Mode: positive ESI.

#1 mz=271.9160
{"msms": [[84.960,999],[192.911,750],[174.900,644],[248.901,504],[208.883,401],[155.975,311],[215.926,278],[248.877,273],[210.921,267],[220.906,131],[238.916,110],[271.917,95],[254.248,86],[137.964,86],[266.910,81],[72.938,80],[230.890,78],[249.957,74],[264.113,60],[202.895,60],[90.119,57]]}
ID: Reads as inorganic or metal-containing ion. (p = 0.80). Elutes at 367 s.

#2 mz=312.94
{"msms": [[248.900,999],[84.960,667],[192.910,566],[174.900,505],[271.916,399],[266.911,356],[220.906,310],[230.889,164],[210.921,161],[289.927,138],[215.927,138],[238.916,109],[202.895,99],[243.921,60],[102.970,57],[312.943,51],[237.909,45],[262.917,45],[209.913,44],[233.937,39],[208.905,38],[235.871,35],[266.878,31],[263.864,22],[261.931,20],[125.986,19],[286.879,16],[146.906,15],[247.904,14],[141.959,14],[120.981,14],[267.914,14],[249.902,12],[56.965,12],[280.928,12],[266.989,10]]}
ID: Reads as inorganic or metal-containing ion. (p = 0.80). Elutes at 368 s.

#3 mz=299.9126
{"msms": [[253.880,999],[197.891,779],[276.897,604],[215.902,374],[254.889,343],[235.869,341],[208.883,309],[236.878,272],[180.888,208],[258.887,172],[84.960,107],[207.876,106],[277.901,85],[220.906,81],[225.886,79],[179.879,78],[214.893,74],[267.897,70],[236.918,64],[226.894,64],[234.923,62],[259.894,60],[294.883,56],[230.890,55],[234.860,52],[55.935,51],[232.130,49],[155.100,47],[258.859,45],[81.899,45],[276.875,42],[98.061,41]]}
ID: Reads as inorganic or metal-containing ion. (p = 0.80). Elutes at 369 s.

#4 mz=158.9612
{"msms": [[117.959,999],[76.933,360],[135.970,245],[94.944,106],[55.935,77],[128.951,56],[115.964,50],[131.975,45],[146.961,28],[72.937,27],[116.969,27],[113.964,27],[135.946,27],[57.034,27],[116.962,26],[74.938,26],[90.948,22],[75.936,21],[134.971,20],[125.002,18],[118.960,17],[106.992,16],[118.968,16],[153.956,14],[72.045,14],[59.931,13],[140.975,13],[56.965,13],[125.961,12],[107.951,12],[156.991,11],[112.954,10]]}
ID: Reads as inorganic or metal-containing ion. (p = 0.80). Elutes at 370 s.

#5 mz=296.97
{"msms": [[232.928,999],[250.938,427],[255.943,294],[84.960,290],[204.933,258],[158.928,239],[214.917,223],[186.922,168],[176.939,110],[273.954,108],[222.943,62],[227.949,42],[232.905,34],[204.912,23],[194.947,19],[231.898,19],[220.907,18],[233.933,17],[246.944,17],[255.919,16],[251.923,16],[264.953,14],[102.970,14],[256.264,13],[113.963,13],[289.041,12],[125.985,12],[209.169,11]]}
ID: Reads as inorganic or metal-containing ion. (p = 0.80). Elutes at 370 s.

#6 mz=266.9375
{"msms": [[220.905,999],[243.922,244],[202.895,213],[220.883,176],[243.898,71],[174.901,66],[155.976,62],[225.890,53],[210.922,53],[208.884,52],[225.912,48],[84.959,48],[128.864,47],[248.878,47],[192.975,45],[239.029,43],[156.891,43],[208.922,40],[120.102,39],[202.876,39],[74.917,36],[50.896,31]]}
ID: Reads as inorganic or metal-containing ion. (p = 0.80). Elutes at 371 s.

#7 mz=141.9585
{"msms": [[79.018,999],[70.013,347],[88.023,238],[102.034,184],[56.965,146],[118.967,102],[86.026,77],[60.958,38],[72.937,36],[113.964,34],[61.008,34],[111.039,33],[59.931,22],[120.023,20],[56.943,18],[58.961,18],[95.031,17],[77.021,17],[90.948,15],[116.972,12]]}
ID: No confident match or formula. Elutes at 371 s.

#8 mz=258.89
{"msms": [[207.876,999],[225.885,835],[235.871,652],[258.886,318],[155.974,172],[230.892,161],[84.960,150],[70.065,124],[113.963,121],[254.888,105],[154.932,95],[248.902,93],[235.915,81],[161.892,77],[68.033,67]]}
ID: Reads as inorganic or metal-containing ion. (p = 0.80). Elutes at 379 s.

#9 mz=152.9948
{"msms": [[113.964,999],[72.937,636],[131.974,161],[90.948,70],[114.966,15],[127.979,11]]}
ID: Reads as inorganic or metal-containing ion. (p = 0.80). Elutes at 380 s.

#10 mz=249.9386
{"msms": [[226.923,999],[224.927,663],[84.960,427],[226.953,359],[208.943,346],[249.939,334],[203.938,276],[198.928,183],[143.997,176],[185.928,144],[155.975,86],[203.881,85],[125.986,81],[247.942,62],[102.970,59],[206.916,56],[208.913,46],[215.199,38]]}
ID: Reads as inorganic or metal-containing ion. (p = 0.80). Elutes at 381 s.

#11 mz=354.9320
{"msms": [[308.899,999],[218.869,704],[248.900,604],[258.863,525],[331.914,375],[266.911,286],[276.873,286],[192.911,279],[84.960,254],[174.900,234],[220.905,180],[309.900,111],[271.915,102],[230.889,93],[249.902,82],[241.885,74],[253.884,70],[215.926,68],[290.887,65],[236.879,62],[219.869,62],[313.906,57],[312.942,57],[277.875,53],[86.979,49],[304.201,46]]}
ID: Reads as inorganic or metal-containing ion. (p = 0.80). Elutes at 381 s.

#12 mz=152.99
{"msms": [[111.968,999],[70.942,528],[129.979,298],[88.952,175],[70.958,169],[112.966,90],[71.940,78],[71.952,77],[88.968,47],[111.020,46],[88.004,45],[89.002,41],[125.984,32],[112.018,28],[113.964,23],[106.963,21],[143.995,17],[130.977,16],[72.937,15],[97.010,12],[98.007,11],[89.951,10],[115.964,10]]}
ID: Reads as inorganic or metal-containing ion. (p = 0.80). Elutes at 386 s.

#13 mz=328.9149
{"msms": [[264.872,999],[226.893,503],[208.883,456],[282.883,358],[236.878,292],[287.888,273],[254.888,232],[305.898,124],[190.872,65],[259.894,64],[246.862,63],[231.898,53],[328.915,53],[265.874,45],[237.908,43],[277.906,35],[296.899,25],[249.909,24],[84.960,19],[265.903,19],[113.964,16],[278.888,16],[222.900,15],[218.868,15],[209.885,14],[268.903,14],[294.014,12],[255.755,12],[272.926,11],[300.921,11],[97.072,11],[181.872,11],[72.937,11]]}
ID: Reads as inorganic or metal-containing ion. (p = 0.80). Elutes at 387 s.

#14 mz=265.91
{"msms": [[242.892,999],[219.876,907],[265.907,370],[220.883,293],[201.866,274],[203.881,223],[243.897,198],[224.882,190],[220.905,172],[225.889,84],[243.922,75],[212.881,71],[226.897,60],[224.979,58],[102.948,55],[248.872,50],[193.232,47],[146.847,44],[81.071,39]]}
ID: Reads as inorganic or metal-containing ion. (p = 0.80). Elutes at 388 s.

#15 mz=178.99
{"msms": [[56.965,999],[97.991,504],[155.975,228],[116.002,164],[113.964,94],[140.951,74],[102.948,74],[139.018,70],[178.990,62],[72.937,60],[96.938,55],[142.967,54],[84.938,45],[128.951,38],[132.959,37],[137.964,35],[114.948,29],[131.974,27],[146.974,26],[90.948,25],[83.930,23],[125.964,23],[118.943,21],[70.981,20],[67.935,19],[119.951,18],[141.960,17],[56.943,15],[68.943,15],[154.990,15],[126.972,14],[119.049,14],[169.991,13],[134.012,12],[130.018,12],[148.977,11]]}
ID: Reads as inorganic or metal-containing ion. (p = 0.80). Elutes at 391 s.

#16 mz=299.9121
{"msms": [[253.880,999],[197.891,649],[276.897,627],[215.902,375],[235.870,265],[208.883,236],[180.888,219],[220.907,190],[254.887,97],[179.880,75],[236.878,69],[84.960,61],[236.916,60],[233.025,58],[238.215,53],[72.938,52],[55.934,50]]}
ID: Reads as inorganic or metal-containing ion. (p = 0.80). Elutes at 399 s.

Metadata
Acquired on: Q Exactive
Study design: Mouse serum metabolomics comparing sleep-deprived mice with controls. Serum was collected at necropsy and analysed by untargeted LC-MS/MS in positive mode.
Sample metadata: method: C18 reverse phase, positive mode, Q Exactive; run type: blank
Project: ONR Primary - plasma
